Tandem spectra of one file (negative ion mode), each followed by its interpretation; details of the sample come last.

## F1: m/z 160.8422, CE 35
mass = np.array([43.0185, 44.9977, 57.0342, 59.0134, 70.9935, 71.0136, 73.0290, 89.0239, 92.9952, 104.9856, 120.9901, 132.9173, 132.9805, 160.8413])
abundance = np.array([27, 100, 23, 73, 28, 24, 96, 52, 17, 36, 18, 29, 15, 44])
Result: Not annotated. RT 365 s.

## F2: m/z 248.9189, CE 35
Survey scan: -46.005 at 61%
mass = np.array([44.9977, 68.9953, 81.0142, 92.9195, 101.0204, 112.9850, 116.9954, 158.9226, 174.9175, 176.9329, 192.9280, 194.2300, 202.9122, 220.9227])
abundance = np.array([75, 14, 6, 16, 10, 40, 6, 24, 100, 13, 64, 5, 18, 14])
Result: Likely inorganic or metal-containing ion. RT 376 s.

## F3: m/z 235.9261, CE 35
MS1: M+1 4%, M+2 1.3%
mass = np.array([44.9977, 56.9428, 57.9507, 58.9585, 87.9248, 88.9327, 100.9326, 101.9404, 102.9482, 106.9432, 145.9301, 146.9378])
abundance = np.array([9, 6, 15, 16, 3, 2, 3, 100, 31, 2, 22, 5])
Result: Likely inorganic or metal-containing ion. RT 363 s.

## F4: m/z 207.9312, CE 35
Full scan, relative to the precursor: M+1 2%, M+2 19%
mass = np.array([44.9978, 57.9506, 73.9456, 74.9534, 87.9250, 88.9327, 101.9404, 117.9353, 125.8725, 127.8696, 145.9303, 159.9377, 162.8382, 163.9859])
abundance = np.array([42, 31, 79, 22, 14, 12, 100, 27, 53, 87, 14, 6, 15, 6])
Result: Likely inorganic or metal-containing ion. RT 372 s.

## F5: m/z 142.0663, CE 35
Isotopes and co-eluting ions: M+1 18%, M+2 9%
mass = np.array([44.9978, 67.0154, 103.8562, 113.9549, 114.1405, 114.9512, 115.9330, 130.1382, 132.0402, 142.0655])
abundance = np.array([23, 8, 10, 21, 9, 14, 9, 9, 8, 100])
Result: Ion formula probably C10H8N-. A better scan would help confirm this. RT 369 s.

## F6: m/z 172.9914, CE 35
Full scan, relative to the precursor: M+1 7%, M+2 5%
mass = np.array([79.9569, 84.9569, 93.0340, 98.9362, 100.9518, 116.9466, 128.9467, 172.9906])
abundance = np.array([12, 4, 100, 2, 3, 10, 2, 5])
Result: Likely Phenylsulfate, O=S(=O)(O)Oc1ccccc1 (C6H6O4S, [M-H]-). RT 381 s.
Peaks:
  172.9906 = C6H5O4S- precursor
  93.0340 = C6H5O- (piece *Oc1ccccc1)
Ranked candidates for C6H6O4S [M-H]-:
  Phenylsulfate, O=S(=O)(O)Oc1ccccc1, p=82%
  none of these, p=18%

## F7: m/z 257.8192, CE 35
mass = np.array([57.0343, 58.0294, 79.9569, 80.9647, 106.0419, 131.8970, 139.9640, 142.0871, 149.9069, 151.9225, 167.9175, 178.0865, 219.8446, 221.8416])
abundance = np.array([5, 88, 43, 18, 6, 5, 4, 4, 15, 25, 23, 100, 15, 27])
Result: Likely inorganic or metal-containing ion. A better scan would help confirm this. The spectrum may be mixed. RT 371 s.

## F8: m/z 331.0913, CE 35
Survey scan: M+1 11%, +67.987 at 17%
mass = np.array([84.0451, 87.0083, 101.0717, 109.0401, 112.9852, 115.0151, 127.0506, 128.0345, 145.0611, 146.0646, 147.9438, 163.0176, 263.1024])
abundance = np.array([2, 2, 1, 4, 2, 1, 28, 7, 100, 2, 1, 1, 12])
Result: Likely Phenylacetylglutamine, NC(=O)CCC(NC(=O)Cc1ccccc1)C(=O)O (C13H16N2O4, [M-H+HCOONa]-). Another ion of the same compound would help confirm this. RT 386 s.
Peaks:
  263.1024 = C13H15N2O4- (loss of CHNaO2)
  145.0611 = C5H9N2O3- (piece *NC(CCC(N)=O)C(=O)O)
  128.0345 = C5H6NO3- (piece *C(CCC(N)=O)C(=O)O)
  127.0506 = C5H7N2O2-

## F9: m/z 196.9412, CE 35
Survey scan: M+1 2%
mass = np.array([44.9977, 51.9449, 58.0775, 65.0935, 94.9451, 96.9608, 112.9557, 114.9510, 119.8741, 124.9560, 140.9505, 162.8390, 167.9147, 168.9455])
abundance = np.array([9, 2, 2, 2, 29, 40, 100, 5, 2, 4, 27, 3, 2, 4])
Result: Likely inorganic or metal-containing ion. RT 367 s.

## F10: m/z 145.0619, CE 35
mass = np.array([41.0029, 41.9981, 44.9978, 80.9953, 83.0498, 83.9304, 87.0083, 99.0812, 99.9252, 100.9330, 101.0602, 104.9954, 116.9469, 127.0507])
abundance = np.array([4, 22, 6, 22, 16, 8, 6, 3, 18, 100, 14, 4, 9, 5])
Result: Ion C5H9N2O3-, likely [M-H]- of C5H10N2O3; structure open. Much of the strong signal is not assigned to this ion. The spectrum may be mixed. RT 387 s.

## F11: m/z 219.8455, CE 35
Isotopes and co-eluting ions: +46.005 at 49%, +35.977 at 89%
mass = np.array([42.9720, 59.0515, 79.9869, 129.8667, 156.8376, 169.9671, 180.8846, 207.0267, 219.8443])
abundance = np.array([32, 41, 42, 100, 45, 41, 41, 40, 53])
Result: Likely inorganic or metal-containing ion. RT 369 s.

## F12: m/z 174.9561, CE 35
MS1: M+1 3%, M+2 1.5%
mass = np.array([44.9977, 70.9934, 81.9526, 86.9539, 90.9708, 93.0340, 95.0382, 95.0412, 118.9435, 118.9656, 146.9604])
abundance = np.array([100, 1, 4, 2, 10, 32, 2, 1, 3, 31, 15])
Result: Likely inorganic or metal-containing ion. A better scan would help confirm this. RT 380 s.

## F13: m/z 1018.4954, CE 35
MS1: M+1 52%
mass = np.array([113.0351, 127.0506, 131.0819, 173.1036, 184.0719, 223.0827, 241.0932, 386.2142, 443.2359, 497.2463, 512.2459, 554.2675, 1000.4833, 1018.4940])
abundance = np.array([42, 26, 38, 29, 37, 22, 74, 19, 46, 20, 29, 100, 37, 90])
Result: Ion formula probably C44H68N13O15-. RT 380 s.
Peaks:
  1018.4940 = C44H68N13O15- precursor
  1000.4833 = C44H66N13O14- (loss of H2O)
  386.2142 = C15H28N7O5-
  241.0932 = C9H13N4O4-
  223.0827 = C9H11N4O3-
  184.0719 = C7H10N3O3-
  173.1036 = C6H13N4O2-
  131.0819 = C5H11N2O2-
  127.0506 = C5H7N2O2-
  113.0351 = C4H5N2O2-

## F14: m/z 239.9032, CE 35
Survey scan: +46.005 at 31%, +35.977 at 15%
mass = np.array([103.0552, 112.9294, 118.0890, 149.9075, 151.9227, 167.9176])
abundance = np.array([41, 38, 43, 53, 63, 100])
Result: Probably not a sample metabolite as such: iron adduct ion, FeC3H4O7S-. RT 387 s.

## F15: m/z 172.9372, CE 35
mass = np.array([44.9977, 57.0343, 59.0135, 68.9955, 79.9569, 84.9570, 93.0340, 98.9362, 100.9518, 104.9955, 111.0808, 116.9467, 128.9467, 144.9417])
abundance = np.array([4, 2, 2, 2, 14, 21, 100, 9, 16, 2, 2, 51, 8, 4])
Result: Likely inorganic or metal-containing ion. A better scan would help confirm this. The spectrum may be mixed. RT 383 s.

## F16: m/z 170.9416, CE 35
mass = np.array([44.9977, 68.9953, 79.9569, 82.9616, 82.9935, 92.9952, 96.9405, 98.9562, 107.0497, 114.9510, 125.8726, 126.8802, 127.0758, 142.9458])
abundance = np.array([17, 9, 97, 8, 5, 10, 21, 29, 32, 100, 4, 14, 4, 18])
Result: Unknown. The spectrum may be mixed. RT 382 s.

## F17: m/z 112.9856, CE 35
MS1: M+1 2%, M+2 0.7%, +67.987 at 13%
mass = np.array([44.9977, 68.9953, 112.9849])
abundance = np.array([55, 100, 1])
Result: Likely Trifluoroacetic acid, O=C(O)C(F)(F)F (C2HF3O2, [M-H]-). Likely class: Carboxylic acids and derivatives. RT 355 s.
Peaks:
  112.9849 = C2F3O2- precursor
  68.9953 = CF3- (loss of CO2)
Ranked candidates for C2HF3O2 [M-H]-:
  Trifluoroacetic acid, O=C(O)C(F)(F)F, p=81%
  none of these, p=19%

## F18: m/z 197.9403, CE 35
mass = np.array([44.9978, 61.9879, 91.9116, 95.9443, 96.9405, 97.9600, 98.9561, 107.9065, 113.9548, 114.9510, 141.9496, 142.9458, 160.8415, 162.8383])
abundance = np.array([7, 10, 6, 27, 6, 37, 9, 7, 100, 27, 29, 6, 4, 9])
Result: Likely inorganic or metal-containing ion. RT 358 s.

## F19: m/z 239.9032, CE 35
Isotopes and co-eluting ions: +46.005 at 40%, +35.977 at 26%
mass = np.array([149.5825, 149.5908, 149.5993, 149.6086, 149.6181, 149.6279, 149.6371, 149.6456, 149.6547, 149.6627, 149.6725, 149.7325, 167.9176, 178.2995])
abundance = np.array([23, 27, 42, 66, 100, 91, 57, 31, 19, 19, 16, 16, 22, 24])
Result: Likely inorganic or metal-containing ion. A better scan would help confirm this. RT 357 s.

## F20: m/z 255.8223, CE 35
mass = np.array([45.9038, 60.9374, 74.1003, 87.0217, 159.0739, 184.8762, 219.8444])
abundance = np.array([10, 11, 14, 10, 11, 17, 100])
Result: Likely inorganic or metal-containing ion. RT 371 s.

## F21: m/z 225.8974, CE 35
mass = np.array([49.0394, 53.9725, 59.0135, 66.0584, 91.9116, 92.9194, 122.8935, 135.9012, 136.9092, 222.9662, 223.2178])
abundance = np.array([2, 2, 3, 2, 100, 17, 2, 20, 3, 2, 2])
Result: Likely inorganic or metal-containing ion. RT 371 s.

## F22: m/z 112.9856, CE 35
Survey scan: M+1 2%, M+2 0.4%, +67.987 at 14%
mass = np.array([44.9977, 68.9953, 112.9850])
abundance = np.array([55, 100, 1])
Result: Likely Trifluoroacetic acid, O=C(O)C(F)(F)F (C2HF3O2, [M-H]-). RT 375 s.
Peaks:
  112.9850 = C2F3O2- precursor
  68.9953 = CF3- (loss of CO2)
Ranked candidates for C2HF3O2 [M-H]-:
  Trifluoroacetic acid, O=C(O)C(F)(F)F, p=81%
  none of these, p=19%

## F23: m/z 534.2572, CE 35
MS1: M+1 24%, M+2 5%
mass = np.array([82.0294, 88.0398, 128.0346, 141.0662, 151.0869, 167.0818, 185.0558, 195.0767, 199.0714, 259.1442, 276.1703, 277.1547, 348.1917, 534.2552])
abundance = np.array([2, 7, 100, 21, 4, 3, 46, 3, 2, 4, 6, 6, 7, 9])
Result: Unassigned. RT 375 s.

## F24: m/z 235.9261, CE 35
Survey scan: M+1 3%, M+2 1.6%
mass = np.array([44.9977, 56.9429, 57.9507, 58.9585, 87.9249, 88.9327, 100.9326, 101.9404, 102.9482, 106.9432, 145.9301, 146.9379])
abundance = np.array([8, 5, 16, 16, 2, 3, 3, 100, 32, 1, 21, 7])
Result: Likely inorganic or metal-containing ion. RT 385 s.

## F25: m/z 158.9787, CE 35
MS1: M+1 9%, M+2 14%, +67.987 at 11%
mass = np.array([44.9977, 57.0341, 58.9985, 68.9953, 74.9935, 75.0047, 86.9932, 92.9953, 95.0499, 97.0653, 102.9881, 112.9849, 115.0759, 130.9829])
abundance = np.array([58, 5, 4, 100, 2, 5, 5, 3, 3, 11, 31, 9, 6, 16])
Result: Probably not a sample metabolite as such: magnesium adduct ion, MgC4H2NO3Na-. RT 375 s.

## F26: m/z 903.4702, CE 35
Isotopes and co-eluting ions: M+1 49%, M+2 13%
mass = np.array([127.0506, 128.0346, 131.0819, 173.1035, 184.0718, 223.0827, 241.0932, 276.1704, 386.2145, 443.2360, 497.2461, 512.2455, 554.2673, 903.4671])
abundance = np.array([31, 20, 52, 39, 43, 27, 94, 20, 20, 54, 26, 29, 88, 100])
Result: Ion C40H63N12O12-, likely [M-H]- of C40H64N12O12; structure open. RT 362 s.
Peaks:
  903.4671 = C40H63N12O12- precursor
  554.2673 = C22H36N9O8-
  386.2145 = C15H28N7O5-
  276.1704 = C15H22N3O2-
  241.0932 = C9H13N4O4-
  223.0827 = C9H11N4O3-
  184.0718 = C7H10N3O3-
  173.1035 = C6H13N4O2-
  131.0819 = C5H11N2O2-
  128.0346 = C5H6NO3-
  127.0506 = C5H7N2O2-
Ranked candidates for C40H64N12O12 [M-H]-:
  CC(C)CC(NC(=O)C(N)Cc1ccccc1)C(=O)NC(C)C(=O)NC(CCC(=O)O)C(=O)NCC(=O)NCC(=O)NCC(=O)NC(C(=O)NC(CCCN=C(N)N)C(=O)O)C(C)C, p=44%
  none of these, p=56%

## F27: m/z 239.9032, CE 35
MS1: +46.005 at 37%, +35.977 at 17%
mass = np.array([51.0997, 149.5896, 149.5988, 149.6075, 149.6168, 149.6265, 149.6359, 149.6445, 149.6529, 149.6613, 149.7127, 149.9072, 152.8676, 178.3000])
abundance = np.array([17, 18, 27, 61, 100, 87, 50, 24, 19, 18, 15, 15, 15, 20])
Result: Likely inorganic or metal-containing ion. A better scan would help confirm this. RT 360 s.

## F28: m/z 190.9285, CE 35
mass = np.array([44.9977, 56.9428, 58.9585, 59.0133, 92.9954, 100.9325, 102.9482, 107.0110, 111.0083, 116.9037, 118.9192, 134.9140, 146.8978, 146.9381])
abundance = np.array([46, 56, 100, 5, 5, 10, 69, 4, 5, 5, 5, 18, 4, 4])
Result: Likely inorganic or metal-containing ion. The spectrum may be mixed. RT 376 s.

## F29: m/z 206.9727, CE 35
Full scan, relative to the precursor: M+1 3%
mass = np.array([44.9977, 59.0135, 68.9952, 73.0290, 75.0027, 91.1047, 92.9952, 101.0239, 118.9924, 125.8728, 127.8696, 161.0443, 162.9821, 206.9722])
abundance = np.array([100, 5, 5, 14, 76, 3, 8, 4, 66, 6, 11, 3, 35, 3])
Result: Losses from the precursor: CO2 to 162.9821. RT 362 s.

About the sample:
Species: Homo sapiens
MS platform: Thermo Orbitrap Fusion Lumos Tribrid
Treatment: CD19 CAR T cell therapy
Method: reversed-phase negative
Time: day 28 after CAR T infusion
Clinical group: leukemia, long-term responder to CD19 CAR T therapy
Material: bone marrow serum
This injection: outcome: Long-term responders
Study: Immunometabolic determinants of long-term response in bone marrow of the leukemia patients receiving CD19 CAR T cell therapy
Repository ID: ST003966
